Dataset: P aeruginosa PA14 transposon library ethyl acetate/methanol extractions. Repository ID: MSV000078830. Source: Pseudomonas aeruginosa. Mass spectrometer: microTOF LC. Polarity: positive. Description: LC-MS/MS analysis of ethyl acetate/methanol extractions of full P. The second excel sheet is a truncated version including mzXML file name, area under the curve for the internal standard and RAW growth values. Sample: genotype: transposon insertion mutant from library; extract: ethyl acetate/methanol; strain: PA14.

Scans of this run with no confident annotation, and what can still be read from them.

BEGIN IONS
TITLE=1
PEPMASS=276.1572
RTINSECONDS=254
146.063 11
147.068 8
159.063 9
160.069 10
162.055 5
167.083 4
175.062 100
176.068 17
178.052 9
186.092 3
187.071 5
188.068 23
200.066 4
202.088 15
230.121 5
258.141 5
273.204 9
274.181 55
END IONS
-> Best ion formula, uncertain: C16H22NO3+.

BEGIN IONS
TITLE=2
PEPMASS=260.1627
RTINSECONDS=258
130.063 1
146.058 6
147.066 7
159.067 2
162.060 1
172.072 1
175.062 40
176.067 4
186.055 9
187.057 2
188.069 10 C11H10NO2+ loss of C5H12
189.075 2
200.070 1
202.079 1
258.150 5
260.165 100 C16H22NO2+ (precursor)
END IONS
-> C16H22NO2+; most likely C16H21NO2 as [M+H]+. No structure assigned.
Structure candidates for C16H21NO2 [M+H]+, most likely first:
- 2-heptyl-3-hydroxy-4(1H)-Quinolone, CCCCCCCc1nc2ccccc2c(O)c1O (39%)
- something else (61%)

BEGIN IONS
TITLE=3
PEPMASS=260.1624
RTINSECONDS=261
146.060 7 C9H8NO+ loss of C7H14O
147.068 8
148.073 3
159.063 1
172.080 1
174.055 1
175.062 50
176.067 6
186.056 11
187.056 1
188.070 9 C11H10NO2+ loss of C5H12
189.076 2
201.076 1
202.087 2 C12H12NO2+ loss of C4H10
258.155 7
260.164 100 C16H22NO2+ (precursor)
END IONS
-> C16H22NO2+; most likely C16H21NO2 as [M+H]+. No structure assigned.
Structure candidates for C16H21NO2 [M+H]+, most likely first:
- 2-heptyl-3-hydroxy-4(1H)-Quinolone, CCCCCCCc1nc2ccccc2c(O)c1O (39%)
- something else (61%)

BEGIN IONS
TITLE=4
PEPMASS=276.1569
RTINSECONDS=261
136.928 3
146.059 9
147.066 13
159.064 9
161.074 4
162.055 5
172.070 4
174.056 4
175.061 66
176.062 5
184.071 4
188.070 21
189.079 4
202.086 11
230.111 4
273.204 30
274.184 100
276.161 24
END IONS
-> C16H22NO3+; most likely C16H21NO3 as [M+H]+. No structure assigned.

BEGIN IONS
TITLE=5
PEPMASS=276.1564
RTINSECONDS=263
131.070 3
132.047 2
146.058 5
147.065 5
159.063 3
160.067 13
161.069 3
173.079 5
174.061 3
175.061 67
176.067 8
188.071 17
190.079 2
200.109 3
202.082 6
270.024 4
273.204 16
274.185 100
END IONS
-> C16H22NO3+; most likely C16H21NO3 as [M+H]+. No structure assigned. Much of the strong signal is not assigned to this ion.

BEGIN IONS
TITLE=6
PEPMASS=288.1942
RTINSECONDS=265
144.044 2
146.058 2 C9H8NO+ loss of C9H18O
158.059 6 C10H8NO+ loss of C8H18O
159.067 49
160.072 4
162.055 13 C9H8NO2+ loss of C9H18
172.074 13 C11H10NO+ loss of C7H16O
173.081 3
175.061 10
176.068 3
183.066 2
184.075 4
185.083 2
186.089 16 C12H12NO+ loss of C6H14O
198.090 6
270.186 2 C18H24NO+ loss of H2O
286.179 9
288.197 100 C18H26NO2+ (precursor)
END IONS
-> The ion is C18H26NO2+. This scan alone may not settle the call.

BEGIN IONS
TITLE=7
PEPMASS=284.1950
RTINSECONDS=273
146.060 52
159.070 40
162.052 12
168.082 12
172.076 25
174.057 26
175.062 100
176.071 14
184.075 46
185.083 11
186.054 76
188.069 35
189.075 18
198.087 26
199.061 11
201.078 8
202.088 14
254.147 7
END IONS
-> Likely calcium adduct ion: CaC13H30N3O+.

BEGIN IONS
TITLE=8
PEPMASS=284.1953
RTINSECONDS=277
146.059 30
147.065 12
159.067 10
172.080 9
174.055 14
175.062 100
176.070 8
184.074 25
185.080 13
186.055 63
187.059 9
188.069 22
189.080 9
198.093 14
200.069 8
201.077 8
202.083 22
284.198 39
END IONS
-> Likely calcium adduct ion: CaC13H30N3O+.

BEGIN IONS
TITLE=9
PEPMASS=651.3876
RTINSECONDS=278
97.063 7 C6H9O+
111.115 7 C8H15+
129.101 5
135.117 11 C10H15+
140.041 5
147.069 12
153.129 54 C10H17O+
157.048 5 C7H9O4+
171.138 100 C10H19O2+
189.140 5
197.076 4
210.791 5
226.117 5
239.094 8 C12H15O5+
274.158 5
293.120 6
350.217 5
445.153 4
END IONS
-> Best ion formula, uncertain: C32H59O13+.
Structure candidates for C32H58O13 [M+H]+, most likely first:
- CCCCCCCC(CC(=O)O)OC(=O)CC(CCCCCCC)OC1OC(C)C(O)C(OC2OC(C)C(O)C(O)C2O)C1O (38%)
- Rha-Rha-C10-C10, CCCCCCCC(CC(=O)O)OC(=O)CC(CCCCCCC)OC1OC(C)C(O)C(O)C1OC1OC(C)C(O)C(O)C1O (13%)
- something else (49%)

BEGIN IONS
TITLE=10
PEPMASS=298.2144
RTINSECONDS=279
145.050 2
158.062 1
159.068 46
160.071 7
172.075 42 C11H10NO+ loss of C9H18
173.081 9
174.085 1
183.066 2
184.076 3 C12H10NO+ loss of C8H18
185.083 1
186.091 4 C12H12NO+ loss of C8H16
198.091 5 C13H12NO+ loss of C7H16
199.097 1
200.104 3
210.093 1
212.106 2
296.199 9
298.218 100 C20H28NO+ (precursor)
END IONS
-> Tentatively CCCCCCCCC=CCc1cc(=O)c2ccccc2[nH]1 or a related isomer (C20H27NO, [M+H]+). Class: Quinolines and derivatives.
Structure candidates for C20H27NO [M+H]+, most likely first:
- CCCCCCCCC=CCc1cc(=O)c2ccccc2[nH]1 (52%)
- 2-[(E)-dec-1-enyl]-1-methylquinolin-4-one, CCCCCCCCC=Cc1cc(=O)c2ccccc2n1C (6%)
- 2-octyl-1-prop-1-enylquinolin-4-one, CC=Cn1c(CCCCCCCC)cc(=O)c2ccccc21 (4%)
- something else (38%)

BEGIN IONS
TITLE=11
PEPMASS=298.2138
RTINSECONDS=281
145.053 2
158.057 2
159.067 39
160.073 6
172.074 34 C11H10NO+ loss of C9H18
173.079 10
183.067 3
184.073 6
185.081 3
186.088 4
196.076 2
198.093 3 C13H12NO+ loss of C7H16
199.101 2
200.107 2 C13H14NO+ loss of C7H14
210.089 3
212.107 3 C14H14NO+ loss of C6H14
296.199 10
298.216 100 C20H28NO+ (precursor)
END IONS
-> Tentatively CCCCCCCCC=CCc1cc(=O)c2ccccc2[nH]1 or a related isomer (C20H27NO, [M+H]+).
Structure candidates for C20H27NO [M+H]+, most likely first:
- CCCCCCCCC=CCc1cc(=O)c2ccccc2[nH]1 (51%)
- 2-[(E)-dec-1-enyl]-1-methylquinolin-4-one, CCCCCCCCC=Cc1cc(=O)c2ccccc2n1C (6%)
- 2-octyl-1-prop-1-enylquinolin-4-one, CC=Cn1c(CCCCCCCC)cc(=O)c2ccccc21 (4%)
- something else (39%)

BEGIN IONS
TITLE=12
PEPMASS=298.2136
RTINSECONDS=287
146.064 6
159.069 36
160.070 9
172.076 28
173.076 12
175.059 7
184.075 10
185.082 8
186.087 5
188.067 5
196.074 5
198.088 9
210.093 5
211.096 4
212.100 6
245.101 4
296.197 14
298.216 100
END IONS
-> C20H28NO+; most likely C20H27NO as [M+H]+. No structure assigned.

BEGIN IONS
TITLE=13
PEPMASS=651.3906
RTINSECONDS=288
85.026 7
101.051 4
115.084 5
117.061 4
135.116 22 C10H15+
136.119 4
153.128 74 C10H17O+
154.131 12
171.137 100 C10H19O2+
189.150 11 C10H21O3+
201.076 10 C9H13O5+
213.073 6 C10H13O5+
239.090 8 C12H15O5+
275.116 7
293.129 5 C23H17+
294.129 4
294.938 4
341.280 7 C24H37O+
END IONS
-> Tentatively Rha-Rha-C10-C10, CCCCCCCC(CC(=O)O)OC(=O)CC(CCCCCCC)OC1OC(C)C(O)C(O)C1OC1OC(C)C(O)C(O)C1O or a related isomer (C32H58O13, [M+H]+). Class: Fatty Acyls.
Structure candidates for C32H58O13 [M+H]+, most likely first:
- Rha-Rha-C10-C10, CCCCCCCC(CC(=O)O)OC(=O)CC(CCCCCCC)OC1OC(C)C(O)C(O)C1OC1OC(C)C(O)C(O)C1O (59%)
- CCCCCCCC(CC(=O)O)OC(=O)CC(CCCCCCC)OC1OC(C)C(O)C(OC2OC(C)C(O)C(O)C2O)C1O (12%)
- something else (29%)

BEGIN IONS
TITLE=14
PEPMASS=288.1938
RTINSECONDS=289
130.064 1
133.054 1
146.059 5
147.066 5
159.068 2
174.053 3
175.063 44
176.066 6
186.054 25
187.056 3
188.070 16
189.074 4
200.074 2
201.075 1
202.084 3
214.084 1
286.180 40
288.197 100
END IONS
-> Best ion formula, uncertain: C18H26NO2+.

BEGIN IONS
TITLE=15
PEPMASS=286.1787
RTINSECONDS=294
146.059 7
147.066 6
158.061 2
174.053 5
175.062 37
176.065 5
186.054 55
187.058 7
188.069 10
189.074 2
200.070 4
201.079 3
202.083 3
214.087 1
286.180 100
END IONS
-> Likely calcium adduct ion: CaC15H29NNa+.

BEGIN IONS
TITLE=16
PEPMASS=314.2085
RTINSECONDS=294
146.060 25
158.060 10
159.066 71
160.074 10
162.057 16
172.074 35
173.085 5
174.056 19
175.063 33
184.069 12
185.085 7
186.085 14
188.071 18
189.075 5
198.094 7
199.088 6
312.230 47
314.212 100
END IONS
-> C20H28NO2+; most likely C20H27NO2 as [M+H]+. No structure assigned.

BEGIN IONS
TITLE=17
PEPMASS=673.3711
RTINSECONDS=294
85.028 7
185.009 8 C7H5O6+
187.050 4
203.029 6
209.082 4 C11H13O4+
211.132 12
287.119 4
315.103 47
316.109 5
333.113 12
357.188 5
381.260 56
382.262 16
409.168 12
503.244 22
504.257 6
527.312 15 C24H47O12+ loss of C8H11NaO
673.380 100 C32H58NaO13+ (precursor)
END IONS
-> Tentatively Rha-Rha-C10-C10, CCCCCCCC(CC(=O)O)OC(=O)CC(CCCCCCC)OC1OC(C)C(O)C(O)C1OC1OC(C)C(O)C(O)C1O or a related isomer (C32H58O13, [M+Na]+).
Structure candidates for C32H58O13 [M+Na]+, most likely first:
- Rha-Rha-C10-C10, CCCCCCCC(CC(=O)O)OC(=O)CC(CCCCCCC)OC1OC(C)C(O)C(O)C1OC1OC(C)C(O)C(O)C1O (63%)
- CCCCCCCC(CC(=O)O)OC(=O)CC(CCCCCCC)OC1OC(C)C(O)C(OC2OC(C)C(O)C(O)C2O)C1O (6%)
- CCCCCCCC(CC(=O)O)OC(=O)CC(CCCCCCC)OC1(OC2OC(C)C(O)C(O)C2O)COC(C)C(O)C1O (5%)
- CCCCCC(C)C(CC(=O)O)OC(=O)CC(OC1OC(C)C(O)C(O)C1OC1OC(C)C(O)C(O)C1O)C(C)CCCCC (4%)
- something else (22%)

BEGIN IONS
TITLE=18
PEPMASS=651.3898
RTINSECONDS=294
111.048 3
111.117 4 C8H15+
129.052 4
135.115 27 C10H15+
147.063 5 C6H11O4+
153.056 3
153.127 94 C10H17O+
154.131 9
171.066 4
171.137 100 C10H19O2+
172.139 11
189.150 12 C10H21O3+
201.073 3
239.092 10 C12H15O5+
257.100 4
275.112 7 C12H19O7+
293.116 4 C19H17O3+
341.261 3
END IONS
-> Tentatively Rha-Rha-C10-C10, CCCCCCCC(CC(=O)O)OC(=O)CC(CCCCCCC)OC1OC(C)C(O)C(O)C1OC1OC(C)C(O)C(O)C1O or a related isomer (C32H58O13, [M+H]+). Class: Fatty Acyls.
Structure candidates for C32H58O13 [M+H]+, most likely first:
- Rha-Rha-C10-C10, CCCCCCCC(CC(=O)O)OC(=O)CC(CCCCCCC)OC1OC(C)C(O)C(O)C1OC1OC(C)C(O)C(O)C1O (62%)
- CCCCCCCC(CC(=O)O)OC(=O)CC(CCCCCCC)OC1OC(C)C(O)C(OC2OC(C)C(O)C(O)C2O)C1O (12%)
- something else (26%)

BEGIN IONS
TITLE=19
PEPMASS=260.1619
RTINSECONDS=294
130.051 5
146.060 8 C9H8NO+ loss of C7H14O
147.068 9
159.062 10
175.063 44
176.071 9 C10H10NO2+ loss of C6H12
186.049 5
188.062 16
199.067 5
200.099 8
214.135 6
258.155 3
260.163 100 C16H22NO2+ (precursor)
END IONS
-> C16H22NO2+; most likely C16H21NO2 as [M+H]+. No structure assigned.
Structure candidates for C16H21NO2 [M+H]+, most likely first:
- 2-heptyl-3-hydroxy-4(1H)-Quinolone, CCCCCCCc1nc2ccccc2c(O)c1O (16%)
- something else (84%)

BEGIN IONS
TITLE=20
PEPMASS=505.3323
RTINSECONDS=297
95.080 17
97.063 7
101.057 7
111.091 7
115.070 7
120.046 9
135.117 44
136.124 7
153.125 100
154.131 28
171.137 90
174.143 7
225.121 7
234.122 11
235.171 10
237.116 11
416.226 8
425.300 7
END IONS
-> Tentatively Rha-C10-C10, CCCCCCCC(CC(=O)O)OC(=O)CC(CCCCCCC)OC1OC(C)C(O)C(O)C1O or a related isomer (C26H48O9, [M+H]+). Much of the strong signal is not assigned to this ion.

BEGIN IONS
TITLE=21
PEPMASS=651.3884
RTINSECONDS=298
107.086 4
111.044 4
111.114 3
135.117 11 C10H15+
153.057 10
153.127 91 C10H17O+
154.131 13
171.068 4
171.136 100 C10H19O2+
172.146 7
183.064 3
189.146 13
190.155 6
239.094 5 C12H15O5+
257.101 5 C12H17O6+
275.115 5 C12H19O7+
293.129 4
446.714 3
END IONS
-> Tentatively Rha-Rha-C10-C10, CCCCCCCC(CC(=O)O)OC(=O)CC(CCCCCCC)OC1OC(C)C(O)C(O)C1OC1OC(C)C(O)C(O)C1O or a related isomer (C32H58O13, [M+H]+). Class: Fatty Acyls.
Structure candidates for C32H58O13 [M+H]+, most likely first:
- Rha-Rha-C10-C10, CCCCCCCC(CC(=O)O)OC(=O)CC(CCCCCCC)OC1OC(C)C(O)C(O)C1OC1OC(C)C(O)C(O)C1O (61%)
- CCCCCCCC(CC(=O)O)OC(=O)CC(CCCCCCC)OC1OC(C)C(O)C(OC2OC(C)C(O)C(O)C2O)C1O (12%)
- something else (27%)

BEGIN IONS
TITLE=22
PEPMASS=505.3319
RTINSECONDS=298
87.077 5
93.071 3
97.067 4
101.057 4
107.082 7
109.090 6
111.111 8
135.115 44 C10H15+
136.117 11
153.126 100 C10H17O+
154.134 6
171.137 52 C10H19O2+
172.135 6
233.092 5
254.991 3
263.126 5 C15H19O4+
271.158 3
372.103 5
END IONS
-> [M+H]+ of C26H48O9; probably Rha-C10-C10, CCCCCCCC(CC(=O)O)OC(=O)CC(CCCCCCC)OC1OC(C)C(O)C(O)C1O or a near isomer. Class: Fatty Acyls.
Structure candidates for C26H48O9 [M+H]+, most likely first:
- Rha-C10-C10, CCCCCCCC(CC(=O)O)OC(=O)CC(CCCCCCC)OC1OC(C)C(O)C(O)C1O (75%)
- something else (25%)

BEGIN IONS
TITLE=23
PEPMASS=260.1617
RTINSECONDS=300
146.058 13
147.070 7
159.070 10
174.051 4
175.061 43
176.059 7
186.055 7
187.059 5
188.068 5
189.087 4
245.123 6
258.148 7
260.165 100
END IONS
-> [M+H]+ of C16H21NO2, probably 2-heptyl-3-hydroxy-4(1H)-Quinolone, CCCCCCCc1nc2ccccc2c(O)c1O.

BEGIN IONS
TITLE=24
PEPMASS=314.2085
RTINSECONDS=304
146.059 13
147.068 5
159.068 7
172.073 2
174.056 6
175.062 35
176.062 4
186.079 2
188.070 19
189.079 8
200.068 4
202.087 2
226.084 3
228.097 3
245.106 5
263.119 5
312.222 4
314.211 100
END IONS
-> Likely magnesium adduct ion: MgC16H33NOCl+.

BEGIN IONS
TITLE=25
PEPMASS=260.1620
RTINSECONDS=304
86.087 5
121.060 5
133.055 5
146.058 13 C9H8NO+ loss of C7H14O
147.069 10
148.073 4
159.067 5
162.063 5
174.059 4
175.062 34
176.058 7
177.074 4
185.085 3
188.071 15 C11H10NO2+ loss of C5H12
198.088 7
201.068 5
258.153 7
260.164 100 C16H22NO2+ (precursor)
END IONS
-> [M+H]+ of C16H21NO2; best candidate, uncertain: 2-heptyl-3-hydroxy-4(1H)-Quinolone, CCCCCCCc1nc2ccccc2c(O)c1O. Class: Quinolines and derivatives.
Structure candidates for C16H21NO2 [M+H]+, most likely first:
- 2-heptyl-3-hydroxy-4(1H)-Quinolone, CCCCCCCc1nc2ccccc2c(O)c1O (52%)
- something else (48%)
